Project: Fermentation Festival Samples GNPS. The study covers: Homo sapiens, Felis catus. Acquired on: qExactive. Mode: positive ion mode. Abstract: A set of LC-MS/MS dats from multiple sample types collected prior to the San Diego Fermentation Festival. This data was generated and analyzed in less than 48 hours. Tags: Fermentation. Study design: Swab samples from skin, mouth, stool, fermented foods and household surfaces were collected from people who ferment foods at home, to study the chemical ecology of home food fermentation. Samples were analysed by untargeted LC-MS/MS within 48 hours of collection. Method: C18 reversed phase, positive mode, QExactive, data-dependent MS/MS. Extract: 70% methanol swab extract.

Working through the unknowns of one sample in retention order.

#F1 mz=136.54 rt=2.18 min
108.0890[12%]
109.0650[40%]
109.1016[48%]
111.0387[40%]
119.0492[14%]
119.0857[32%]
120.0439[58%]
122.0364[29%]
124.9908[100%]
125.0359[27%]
No annotation.

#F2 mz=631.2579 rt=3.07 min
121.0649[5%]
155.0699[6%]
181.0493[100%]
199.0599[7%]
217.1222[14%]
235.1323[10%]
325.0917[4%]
Small ions: 121.0649 C8H9O+.

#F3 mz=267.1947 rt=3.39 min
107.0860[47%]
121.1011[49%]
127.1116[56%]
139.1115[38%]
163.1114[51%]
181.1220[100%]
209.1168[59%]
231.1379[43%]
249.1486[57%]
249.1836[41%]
Small ions: 107.0860 C8H11+.
